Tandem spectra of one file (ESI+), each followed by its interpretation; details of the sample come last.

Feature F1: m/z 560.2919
70.069,0.03|120.083,0.04|141.104,0.13|169.100,0.28 = C13H13+|217.135,0.07 = C13H17N2O+|245.119,1.00 = C15H17O3+|246.119,0.06|298.154,0.03|316.171,0.07 = C10H26N3O8+|392.182,0.07
-> Ion C24H42N5O10+, likely [M+H]+ of C24H41N5O10; structure open. This scan alone may not settle the call. Estimated probability 0.79. RT 2.4 min.
Possible structures for C24H41N5O10 [M+H]+ (probability): CCC(C)C(NC(=O)C(CCC(=O)O)NC(=O)C(N)C(C)O)C(=O)N1CCCC1C(=O)NC(C(=O)O)C(C)O (in silico) (9%); CC(C)CC(NC(=O)C(CCC(=O)O)NC(=O)C(N)C(C)O)C(=O)N1CCCC1C(=O)NC(C(=O)O)C(C)O (in silico) (5%); none of these (86%)

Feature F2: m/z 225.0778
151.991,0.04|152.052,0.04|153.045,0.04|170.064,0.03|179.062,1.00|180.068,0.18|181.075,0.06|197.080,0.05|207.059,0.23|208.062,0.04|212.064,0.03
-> Best ion formula, uncertain: C12H9N4O+. Much of the strong signal is not assigned to this ion. RT 2.9 min.

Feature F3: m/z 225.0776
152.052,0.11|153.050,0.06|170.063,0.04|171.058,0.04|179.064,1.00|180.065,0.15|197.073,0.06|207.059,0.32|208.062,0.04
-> Best ion formula, uncertain: C12H9N4O+. Much of the strong signal is not assigned to this ion. RT 3.4 min.

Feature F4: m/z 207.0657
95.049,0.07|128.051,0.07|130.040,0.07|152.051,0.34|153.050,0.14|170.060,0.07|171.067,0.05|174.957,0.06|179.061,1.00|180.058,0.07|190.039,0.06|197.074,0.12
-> Reads as calcium adduct ion (CaC6H14N3ONa+). This scan alone may not settle the call. Estimated probability 0.62. RT 3.4 min.

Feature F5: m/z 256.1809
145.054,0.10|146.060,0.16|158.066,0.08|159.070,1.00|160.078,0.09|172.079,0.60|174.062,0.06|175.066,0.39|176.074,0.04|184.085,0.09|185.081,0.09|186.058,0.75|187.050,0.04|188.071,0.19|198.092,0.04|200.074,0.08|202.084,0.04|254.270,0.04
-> Reads as calcium adduct ion (CaC12H28N2O+). This scan alone may not settle the call. Estimated probability 0.70. RT 4.3 min.

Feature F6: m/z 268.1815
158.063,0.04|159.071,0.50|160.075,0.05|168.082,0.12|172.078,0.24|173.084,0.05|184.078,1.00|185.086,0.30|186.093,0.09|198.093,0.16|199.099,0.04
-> Reads as calcium adduct ion (CaC13H28N2O+). Estimated probability 0.77. RT 4.4 min.

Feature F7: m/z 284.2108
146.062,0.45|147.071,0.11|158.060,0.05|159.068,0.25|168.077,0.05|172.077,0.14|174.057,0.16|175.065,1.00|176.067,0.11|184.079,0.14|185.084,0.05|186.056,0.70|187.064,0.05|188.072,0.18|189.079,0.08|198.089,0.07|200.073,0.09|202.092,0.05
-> Reads as calcium adduct ion (CaC14H32N2O+). This scan alone may not settle the call. Estimated probability 0.81. RT 4.6 min.

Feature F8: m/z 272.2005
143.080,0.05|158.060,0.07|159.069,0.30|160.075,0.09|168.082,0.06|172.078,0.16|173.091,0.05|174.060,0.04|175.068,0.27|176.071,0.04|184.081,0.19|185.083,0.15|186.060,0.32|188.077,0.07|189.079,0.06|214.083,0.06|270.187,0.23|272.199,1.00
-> Ion C18H26NO+, likely [M+H]+ of C18H25NO; structure open. RT 4.6 min.

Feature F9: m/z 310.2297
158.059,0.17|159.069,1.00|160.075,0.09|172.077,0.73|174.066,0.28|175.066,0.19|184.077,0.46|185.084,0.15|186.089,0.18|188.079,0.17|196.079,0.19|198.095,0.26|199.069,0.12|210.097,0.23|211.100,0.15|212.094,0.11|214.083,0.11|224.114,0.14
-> Reads as calcium adduct ion (CaC16H34N2O+). Estimated probability 0.59. RT 5.1 min.

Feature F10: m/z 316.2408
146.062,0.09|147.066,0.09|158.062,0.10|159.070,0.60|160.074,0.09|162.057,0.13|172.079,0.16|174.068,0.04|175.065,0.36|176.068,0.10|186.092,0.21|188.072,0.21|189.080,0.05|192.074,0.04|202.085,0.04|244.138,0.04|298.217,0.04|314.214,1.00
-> Reads as magnesium adduct ion (MgC16H33N2ONa+). Estimated probability 0.55. RT 5.1 min.

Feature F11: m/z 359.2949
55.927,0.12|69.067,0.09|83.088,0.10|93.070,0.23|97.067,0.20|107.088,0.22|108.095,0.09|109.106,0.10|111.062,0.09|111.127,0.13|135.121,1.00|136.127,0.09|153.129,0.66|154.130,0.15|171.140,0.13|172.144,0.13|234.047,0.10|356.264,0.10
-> Best ion formula, uncertain: C24H39O2+. Much of the strong signal is not assigned to this ion. RT 5.3 min.

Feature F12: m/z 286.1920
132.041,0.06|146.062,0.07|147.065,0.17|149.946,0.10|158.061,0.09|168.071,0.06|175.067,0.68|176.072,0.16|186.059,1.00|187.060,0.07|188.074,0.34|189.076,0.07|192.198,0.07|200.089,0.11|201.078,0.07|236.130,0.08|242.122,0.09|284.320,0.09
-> Reads as calcium adduct ion (CaC13H30N2O2+). Estimated probability 0.54. RT 6.6 min.

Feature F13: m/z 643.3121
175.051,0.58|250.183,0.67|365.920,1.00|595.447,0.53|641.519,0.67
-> Best ion formula, uncertain: C36H43N4O7+. RT 7.0 min.

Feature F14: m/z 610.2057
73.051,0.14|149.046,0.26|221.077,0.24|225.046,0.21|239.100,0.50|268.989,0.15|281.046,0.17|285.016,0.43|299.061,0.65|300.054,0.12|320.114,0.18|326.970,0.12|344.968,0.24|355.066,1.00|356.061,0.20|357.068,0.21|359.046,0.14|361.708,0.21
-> Reads as siloxane background ion. This scan alone may not settle the call. Estimated probability 0.82. RT 8.4 min.

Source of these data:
Sample origin: Pseudomonas aeruginosa
Instrument: microTOF LC
Genotype: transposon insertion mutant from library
Strain: PA14
Extract: ethyl acetate/methanol
Study: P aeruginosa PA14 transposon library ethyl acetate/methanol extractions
